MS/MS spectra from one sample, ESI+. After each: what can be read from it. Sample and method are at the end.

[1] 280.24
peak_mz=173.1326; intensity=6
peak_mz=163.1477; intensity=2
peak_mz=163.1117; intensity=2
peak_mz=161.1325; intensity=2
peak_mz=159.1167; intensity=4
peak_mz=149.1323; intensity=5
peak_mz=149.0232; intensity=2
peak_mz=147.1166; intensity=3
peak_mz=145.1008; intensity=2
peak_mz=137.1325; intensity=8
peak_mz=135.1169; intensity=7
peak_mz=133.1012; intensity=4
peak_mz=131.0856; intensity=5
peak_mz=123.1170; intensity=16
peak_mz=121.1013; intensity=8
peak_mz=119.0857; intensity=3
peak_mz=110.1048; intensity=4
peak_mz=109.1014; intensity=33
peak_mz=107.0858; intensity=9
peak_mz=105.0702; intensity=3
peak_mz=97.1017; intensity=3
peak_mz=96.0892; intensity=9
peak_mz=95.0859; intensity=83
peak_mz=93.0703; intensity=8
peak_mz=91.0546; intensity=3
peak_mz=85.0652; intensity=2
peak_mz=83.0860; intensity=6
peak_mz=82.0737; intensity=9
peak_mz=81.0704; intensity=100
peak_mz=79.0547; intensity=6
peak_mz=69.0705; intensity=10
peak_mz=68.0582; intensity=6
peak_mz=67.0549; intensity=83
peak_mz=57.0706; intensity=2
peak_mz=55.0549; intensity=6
Low-mass fragments fit 149.1323 C11H17+, 137.1325 C10H17+, 109.1014 C8H13+, 107.0858 C8H11+, 95.0859 C7H11+, 93.0703 C7H9+, 83.0860 C6H11+, 81.0704 C6H9+, 79.0547 C6H7+, 69.0705 C5H9+, 67.0549 C5H7+, 55.0549 C4H7+. tR 5.7 min.

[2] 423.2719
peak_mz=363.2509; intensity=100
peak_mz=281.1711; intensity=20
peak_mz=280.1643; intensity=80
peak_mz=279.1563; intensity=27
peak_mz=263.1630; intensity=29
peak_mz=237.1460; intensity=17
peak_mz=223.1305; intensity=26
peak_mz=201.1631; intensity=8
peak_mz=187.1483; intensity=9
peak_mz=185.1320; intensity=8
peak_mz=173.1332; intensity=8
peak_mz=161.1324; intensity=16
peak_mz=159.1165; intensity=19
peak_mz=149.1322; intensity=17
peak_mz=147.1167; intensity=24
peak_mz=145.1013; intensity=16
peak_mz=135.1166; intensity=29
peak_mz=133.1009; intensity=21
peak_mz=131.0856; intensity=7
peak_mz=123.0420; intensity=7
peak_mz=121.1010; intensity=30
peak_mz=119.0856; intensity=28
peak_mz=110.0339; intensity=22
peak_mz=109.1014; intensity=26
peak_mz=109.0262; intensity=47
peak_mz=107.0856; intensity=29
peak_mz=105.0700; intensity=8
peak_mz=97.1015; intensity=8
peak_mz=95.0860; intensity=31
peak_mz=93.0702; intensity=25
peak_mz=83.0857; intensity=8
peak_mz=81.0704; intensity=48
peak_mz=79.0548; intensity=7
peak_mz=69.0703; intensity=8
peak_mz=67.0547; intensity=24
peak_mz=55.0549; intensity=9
Low-mass fragments fit 173.1332 C13H17+, 161.1324 C12H17+, 159.1165 C12H15+, 149.1322 C11H17+, 145.1013 C11H13+, 131.0856 C10H11+, 119.0856 C9H11+, 109.1014 C8H13+, 107.0856 C8H11+, 105.0700 C8H9+, 97.1015 C7H13+, 95.0860 C7H11+, 93.0702 C7H9+, 83.0857 C6H11+, 81.0704 C6H9+, 79.0548 C6H7+, 69.0703 C5H9+, 67.0547 C5H7+, 55.0549 C4H7+. tR 5.7 min.

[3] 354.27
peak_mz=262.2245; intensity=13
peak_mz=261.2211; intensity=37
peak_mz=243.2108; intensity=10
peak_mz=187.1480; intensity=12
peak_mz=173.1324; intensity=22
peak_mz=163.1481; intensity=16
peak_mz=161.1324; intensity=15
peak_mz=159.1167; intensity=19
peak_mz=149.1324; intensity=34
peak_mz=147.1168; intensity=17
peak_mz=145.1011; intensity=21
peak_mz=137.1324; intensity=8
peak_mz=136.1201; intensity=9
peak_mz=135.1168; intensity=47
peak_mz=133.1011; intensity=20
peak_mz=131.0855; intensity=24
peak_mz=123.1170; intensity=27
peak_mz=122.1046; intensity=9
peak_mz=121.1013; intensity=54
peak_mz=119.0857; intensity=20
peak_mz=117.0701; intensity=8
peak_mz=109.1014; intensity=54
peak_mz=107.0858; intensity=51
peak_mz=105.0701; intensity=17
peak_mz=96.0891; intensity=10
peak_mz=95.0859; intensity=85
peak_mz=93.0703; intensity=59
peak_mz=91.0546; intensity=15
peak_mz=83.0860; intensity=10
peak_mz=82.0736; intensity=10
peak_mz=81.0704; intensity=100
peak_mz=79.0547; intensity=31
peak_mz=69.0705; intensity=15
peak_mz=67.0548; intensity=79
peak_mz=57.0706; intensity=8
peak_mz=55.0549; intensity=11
Low-mass fragments fit 149.1324 C11H17+, 145.1011 C11H13+, 137.1324 C10H17+, 131.0855 C10H11+, 119.0857 C9H11+, 117.0701 C9H9+, 109.1014 C8H13+, 107.0858 C8H11+, 105.0701 C8H9+, 95.0859 C7H11+, 93.0703 C7H9+, 91.0546 C7H7+, 83.0860 C6H11+, 81.0704 C6H9+, 79.0547 C6H7+, 69.0705 C5H9+, 67.0548 C5H7+, 57.0706 C4H9+, 55.0549 C4H7+. tR 5.7 min.

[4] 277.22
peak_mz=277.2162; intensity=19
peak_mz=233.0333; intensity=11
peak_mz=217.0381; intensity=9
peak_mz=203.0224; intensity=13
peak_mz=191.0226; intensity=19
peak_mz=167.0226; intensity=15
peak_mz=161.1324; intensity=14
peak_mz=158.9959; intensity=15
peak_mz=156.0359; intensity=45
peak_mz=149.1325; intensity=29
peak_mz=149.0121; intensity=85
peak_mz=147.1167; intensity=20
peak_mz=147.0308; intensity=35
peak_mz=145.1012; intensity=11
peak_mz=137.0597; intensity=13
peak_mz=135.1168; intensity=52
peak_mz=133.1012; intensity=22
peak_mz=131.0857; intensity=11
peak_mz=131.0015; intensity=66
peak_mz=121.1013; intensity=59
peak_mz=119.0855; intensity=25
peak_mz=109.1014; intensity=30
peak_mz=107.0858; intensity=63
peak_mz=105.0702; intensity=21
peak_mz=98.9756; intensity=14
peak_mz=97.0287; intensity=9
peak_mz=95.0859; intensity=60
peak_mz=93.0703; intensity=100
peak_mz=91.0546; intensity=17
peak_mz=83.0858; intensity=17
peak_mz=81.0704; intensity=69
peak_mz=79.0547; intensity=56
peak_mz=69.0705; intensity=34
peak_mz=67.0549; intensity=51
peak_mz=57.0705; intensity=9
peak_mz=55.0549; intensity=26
Low-mass fragments fit 69.0705 C5H9+, 67.0549 C5H7+, 57.0705 C4H9+, 55.0549 C4H7+. tR 5.7 min.

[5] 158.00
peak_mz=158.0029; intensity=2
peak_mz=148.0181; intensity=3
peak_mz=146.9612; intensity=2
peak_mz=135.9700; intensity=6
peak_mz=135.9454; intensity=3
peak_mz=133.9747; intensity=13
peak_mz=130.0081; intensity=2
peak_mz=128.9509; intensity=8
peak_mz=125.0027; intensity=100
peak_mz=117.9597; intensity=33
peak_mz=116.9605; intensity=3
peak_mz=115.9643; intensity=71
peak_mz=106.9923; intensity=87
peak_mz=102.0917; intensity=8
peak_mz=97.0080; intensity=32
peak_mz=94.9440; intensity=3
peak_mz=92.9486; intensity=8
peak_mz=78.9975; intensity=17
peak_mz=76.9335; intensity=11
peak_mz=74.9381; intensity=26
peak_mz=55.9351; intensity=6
Reads as inorganic or metal-containing ion. This scan alone may not settle the call. tR 5.7 min.

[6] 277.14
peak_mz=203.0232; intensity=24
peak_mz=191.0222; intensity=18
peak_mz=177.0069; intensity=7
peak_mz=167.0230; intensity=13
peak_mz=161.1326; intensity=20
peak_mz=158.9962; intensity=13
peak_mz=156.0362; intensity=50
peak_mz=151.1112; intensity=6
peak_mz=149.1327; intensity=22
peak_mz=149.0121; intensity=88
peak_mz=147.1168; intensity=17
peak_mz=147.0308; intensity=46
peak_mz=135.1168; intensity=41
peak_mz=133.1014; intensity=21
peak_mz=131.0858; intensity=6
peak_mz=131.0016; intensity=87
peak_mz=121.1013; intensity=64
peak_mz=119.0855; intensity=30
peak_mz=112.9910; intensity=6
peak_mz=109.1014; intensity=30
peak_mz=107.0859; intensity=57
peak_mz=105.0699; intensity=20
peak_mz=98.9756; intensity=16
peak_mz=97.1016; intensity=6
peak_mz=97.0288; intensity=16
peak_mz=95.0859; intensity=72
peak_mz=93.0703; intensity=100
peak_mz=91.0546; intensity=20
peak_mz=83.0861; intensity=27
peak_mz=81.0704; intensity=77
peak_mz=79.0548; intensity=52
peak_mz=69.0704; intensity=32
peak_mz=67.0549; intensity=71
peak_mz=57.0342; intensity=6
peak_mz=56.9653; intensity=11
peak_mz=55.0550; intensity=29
Low-mass fragments fit 161.1326 C12H17+, 149.1327 C11H17+, 119.0855 C9H11+, 109.1014 C8H13+, 107.0859 C8H11+, 105.0699 C8H9+, 97.1016 C7H13+, 97.0288 C5H5O2+, 95.0859 C7H11+, 93.0703 C7H9+, 91.0546 C7H7+, 83.0861 C6H11+, 81.0704 C6H9+, 79.0548 C6H7+, 69.0704 C5H9+, 67.0549 C5H7+, 57.0342 C3H5O+. Commonly read as 91.0546 (benzyl or tropylium), though other structures fit. tR 5.7 min.

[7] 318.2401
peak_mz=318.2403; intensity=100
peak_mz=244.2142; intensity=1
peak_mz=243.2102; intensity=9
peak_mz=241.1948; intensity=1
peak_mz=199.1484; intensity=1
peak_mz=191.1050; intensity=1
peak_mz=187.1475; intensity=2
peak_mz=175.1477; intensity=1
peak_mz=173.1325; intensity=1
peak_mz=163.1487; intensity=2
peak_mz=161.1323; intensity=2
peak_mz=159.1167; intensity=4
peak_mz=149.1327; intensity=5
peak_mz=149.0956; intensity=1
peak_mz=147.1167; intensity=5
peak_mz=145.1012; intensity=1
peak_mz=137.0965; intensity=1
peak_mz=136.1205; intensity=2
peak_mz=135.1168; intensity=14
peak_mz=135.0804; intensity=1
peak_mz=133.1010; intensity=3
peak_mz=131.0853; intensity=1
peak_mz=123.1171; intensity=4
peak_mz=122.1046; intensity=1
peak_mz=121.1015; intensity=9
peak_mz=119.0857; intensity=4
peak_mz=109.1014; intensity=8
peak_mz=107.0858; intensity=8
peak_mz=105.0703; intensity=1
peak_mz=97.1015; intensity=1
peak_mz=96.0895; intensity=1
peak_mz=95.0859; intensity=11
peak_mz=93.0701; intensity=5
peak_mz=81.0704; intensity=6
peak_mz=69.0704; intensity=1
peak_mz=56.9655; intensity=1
Low-mass fragments fit 163.1487 C12H19+, 149.1327 C11H17+, 137.0965 C9H13O+, 109.1014 C8H13+, 107.0858 C8H11+, 105.0703 C8H9+, 97.1015 C7H13+, 95.0859 C7H11+, 93.0701 C7H9+, 81.0704 C6H9+, 69.0704 C5H9+. tR 5.7 min.

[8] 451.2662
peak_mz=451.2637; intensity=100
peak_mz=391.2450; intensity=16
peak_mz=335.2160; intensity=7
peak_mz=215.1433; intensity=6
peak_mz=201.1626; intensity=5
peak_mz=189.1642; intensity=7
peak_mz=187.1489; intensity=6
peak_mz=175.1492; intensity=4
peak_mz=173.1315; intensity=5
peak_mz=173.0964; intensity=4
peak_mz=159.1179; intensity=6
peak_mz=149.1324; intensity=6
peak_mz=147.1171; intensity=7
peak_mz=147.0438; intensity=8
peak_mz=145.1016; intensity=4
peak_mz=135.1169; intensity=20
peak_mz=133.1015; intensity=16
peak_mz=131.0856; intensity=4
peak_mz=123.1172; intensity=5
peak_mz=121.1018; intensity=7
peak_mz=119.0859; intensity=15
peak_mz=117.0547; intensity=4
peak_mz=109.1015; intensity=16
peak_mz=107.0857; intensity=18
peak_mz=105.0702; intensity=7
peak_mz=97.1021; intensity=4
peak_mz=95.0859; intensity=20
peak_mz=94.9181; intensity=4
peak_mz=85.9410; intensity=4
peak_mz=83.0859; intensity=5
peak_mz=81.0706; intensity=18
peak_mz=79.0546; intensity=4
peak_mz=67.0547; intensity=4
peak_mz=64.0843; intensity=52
Low-mass fragments fit 149.1324 C11H17+, 145.1016 C11H13+, 131.0856 C10H11+, 119.0859 C9H11+, 117.0547 C5H9O3+, 109.1015 C8H13+, 107.0857 C8H11+, 105.0702 C8H9+, 95.0859 C7H11+, 83.0859 C6H11+, 81.0706 C6H9+, 79.0546 C6H7+, 67.0547 C5H7+. tR 5.8 min.

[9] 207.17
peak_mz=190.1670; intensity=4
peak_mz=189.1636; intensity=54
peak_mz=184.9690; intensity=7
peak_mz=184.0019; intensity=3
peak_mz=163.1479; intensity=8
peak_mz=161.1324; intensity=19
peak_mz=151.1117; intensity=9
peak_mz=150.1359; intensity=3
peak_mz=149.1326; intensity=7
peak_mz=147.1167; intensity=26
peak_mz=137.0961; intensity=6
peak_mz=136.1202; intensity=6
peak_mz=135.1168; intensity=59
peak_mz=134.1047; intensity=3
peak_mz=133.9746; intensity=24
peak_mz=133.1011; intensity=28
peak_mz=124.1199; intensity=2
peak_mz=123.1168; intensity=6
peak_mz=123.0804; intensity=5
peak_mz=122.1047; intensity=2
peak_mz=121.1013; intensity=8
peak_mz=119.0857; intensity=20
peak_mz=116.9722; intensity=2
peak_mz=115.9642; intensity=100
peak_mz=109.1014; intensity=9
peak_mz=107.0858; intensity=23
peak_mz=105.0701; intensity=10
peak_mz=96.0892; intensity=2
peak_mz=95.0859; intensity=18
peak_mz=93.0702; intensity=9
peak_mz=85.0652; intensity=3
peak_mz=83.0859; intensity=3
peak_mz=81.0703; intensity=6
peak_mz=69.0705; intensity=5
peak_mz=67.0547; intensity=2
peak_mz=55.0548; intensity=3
No confident match or formula. tR 5.8 min.

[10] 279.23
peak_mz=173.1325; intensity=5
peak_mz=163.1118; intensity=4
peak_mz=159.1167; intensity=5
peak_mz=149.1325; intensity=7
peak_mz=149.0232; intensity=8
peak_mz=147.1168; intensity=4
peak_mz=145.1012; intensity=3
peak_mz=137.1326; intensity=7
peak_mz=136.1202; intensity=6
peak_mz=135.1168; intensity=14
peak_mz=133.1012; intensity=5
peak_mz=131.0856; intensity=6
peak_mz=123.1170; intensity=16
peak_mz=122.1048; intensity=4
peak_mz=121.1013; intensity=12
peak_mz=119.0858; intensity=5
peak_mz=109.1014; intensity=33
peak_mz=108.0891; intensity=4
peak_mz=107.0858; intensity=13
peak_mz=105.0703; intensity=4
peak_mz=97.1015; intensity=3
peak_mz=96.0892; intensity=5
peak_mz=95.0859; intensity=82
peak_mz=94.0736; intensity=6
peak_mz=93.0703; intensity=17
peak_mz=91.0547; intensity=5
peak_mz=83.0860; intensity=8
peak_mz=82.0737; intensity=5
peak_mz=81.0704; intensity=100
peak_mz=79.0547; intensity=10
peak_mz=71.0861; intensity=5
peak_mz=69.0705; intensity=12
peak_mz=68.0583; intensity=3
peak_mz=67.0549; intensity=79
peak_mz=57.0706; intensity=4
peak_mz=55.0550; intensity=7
Low-mass fragments fit 149.1325 C11H17+, 137.1326 C10H17+, 83.0860 C6H11+, 79.0547 C6H7+, 71.0861 C5H11+, 69.0705 C5H9+, 67.0549 C5H7+. tR 5.8 min.

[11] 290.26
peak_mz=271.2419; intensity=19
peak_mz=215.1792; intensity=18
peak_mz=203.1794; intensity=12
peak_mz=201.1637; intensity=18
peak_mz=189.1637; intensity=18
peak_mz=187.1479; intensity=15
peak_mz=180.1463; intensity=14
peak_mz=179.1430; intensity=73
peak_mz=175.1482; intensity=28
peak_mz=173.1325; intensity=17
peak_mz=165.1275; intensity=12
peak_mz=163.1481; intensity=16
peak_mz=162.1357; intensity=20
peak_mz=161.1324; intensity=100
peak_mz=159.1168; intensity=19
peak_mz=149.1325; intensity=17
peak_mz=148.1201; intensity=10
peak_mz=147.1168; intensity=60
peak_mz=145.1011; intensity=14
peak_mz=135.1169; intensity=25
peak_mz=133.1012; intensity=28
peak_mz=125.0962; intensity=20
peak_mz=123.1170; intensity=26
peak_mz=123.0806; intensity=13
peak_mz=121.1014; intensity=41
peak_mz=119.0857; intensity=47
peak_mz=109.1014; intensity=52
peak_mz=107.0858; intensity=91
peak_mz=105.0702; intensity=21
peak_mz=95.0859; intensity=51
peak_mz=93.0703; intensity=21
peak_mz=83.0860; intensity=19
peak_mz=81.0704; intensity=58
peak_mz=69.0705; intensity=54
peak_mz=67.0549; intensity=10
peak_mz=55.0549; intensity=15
Low-mass fragments fit 173.1325 C13H17+, 163.1481 C12H19+, 161.1324 C12H17+, 159.1168 C12H15+, 149.1325 C11H17+, 145.1011 C11H13+, 119.0857 C9H11+, 109.1014 C8H13+, 107.0858 C8H11+, 105.0702 C8H9+, 95.0859 C7H11+, 93.0703 C7H9+, 83.0860 C6H11+, 81.0704 C6H9+, 69.0705 C5H9+, 67.0549 C5H7+. tR 5.8 min.

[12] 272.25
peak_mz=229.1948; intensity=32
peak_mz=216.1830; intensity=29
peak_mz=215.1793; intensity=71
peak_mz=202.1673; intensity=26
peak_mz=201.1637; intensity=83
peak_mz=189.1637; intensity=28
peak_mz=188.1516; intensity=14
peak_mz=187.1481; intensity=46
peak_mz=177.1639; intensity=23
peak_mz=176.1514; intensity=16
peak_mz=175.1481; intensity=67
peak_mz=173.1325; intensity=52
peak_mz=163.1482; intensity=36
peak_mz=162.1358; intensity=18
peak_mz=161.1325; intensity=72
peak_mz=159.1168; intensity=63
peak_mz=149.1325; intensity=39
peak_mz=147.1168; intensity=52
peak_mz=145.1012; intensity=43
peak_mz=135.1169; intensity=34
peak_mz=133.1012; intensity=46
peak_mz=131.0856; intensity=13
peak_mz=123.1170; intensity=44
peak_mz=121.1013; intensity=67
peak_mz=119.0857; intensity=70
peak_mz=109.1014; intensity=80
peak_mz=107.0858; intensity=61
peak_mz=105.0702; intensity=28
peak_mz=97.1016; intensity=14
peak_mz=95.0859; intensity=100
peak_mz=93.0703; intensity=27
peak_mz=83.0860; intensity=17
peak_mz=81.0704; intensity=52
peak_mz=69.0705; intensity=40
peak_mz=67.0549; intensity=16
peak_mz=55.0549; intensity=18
Low-mass fragments fit 69.0705 C5H9+, 67.0549 C5H7+, 55.0549 C4H7+. tR 5.8 min.

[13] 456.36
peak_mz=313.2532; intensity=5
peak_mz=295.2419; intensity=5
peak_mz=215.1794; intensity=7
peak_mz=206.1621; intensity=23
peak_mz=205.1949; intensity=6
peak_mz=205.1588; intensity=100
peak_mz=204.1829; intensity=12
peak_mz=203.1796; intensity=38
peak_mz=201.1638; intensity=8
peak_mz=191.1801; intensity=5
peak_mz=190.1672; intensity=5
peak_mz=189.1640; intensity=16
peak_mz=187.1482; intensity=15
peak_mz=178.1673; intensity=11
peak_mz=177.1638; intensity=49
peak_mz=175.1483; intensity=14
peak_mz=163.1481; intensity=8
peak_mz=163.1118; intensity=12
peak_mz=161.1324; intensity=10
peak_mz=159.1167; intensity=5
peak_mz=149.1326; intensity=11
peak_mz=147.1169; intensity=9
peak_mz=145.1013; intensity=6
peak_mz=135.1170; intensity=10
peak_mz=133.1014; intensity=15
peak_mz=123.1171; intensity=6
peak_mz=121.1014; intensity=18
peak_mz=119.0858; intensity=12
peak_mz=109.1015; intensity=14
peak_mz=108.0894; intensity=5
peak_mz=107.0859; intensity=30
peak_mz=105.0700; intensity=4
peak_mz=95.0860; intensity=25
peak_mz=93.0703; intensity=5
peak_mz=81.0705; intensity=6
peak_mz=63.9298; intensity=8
Low-mass fragments fit 163.1481 C12H19+, 163.1118 C11H15O+, 161.1324 C12H17+, 149.1326 C11H17+, 145.1013 C11H13+, 119.0858 C9H11+, 109.1015 C8H13+, 107.0859 C8H11+, 95.0860 C7H11+, 81.0705 C6H9+. tR 5.9 min.

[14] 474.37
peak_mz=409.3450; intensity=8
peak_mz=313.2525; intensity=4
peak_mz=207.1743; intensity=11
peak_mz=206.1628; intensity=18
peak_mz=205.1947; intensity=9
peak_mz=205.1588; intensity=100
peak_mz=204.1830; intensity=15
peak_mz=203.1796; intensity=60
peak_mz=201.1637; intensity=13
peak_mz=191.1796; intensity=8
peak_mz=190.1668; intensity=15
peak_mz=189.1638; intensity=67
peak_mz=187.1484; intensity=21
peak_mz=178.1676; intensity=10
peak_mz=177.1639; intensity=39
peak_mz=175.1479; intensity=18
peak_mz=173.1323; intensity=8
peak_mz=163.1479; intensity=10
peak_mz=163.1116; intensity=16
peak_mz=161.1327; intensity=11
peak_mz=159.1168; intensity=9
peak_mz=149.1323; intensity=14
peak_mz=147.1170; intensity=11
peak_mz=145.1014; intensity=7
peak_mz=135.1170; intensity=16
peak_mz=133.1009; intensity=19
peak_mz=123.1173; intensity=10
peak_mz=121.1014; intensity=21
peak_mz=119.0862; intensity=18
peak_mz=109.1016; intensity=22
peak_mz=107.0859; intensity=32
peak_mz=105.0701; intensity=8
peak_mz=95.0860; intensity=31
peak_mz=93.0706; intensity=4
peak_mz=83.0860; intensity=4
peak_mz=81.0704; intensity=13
Low-mass fragments fit 173.1323 C13H17+, 163.1479 C12H19+, 163.1116 C11H15O+, 161.1327 C12H17+, 159.1168 C12H15+, 149.1323 C11H17+, 145.1014 C11H13+, 119.0862 C9H11+, 109.1016 C8H13+, 107.0859 C8H11+, 105.0701 C8H9+, 95.0860 C7H11+, 81.0704 C6H9+. tR 5.9 min.

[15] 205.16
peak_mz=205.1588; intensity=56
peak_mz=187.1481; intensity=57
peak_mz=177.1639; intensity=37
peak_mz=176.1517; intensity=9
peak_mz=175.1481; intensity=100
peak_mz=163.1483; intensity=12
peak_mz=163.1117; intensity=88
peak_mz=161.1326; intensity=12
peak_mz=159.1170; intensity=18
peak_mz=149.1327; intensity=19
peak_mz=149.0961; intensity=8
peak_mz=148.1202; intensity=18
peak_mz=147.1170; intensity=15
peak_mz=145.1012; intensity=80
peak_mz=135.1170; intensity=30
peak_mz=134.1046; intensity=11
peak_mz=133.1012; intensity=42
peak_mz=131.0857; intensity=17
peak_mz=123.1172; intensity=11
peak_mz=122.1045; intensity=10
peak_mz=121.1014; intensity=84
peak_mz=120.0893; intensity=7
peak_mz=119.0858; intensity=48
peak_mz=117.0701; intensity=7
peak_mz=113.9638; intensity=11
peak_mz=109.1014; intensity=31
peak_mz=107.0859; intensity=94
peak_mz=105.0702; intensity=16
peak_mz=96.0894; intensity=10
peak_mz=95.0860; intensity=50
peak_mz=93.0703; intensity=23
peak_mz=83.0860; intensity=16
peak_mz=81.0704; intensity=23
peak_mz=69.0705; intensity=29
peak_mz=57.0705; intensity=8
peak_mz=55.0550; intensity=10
Low-mass fragments fit 163.1483 C12H19+, 163.1117 C11H15O+, 161.1326 C12H17+, 159.1170 C12H15+, 149.1327 C11H17+, 149.0961 C10H13O+, 145.1012 C11H13+, 131.0857 C10H11+, 119.0858 C9H11+, 117.0701 C9H9+, 109.1014 C8H13+, 107.0859 C8H11+, 105.0702 C8H9+, 95.0860 C7H11+, 93.0703 C7H9+, 83.0860 C6H11+, 81.0704 C6H9+, 69.0705 C5H9+, 57.0705 C4H9+. tR 5.9 min.

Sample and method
Source: Euphorbiaceae
Instrument: Q-Exactive Plus
Preparation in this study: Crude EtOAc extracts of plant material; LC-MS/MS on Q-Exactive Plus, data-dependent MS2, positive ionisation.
Method: Q-Exactive Plus, ddMS2, positive mode
Setting: New Caledonia
Material: plant crude extract
Extract: ethyl acetate
Title: New Caledonian Euphorbiaceae part2
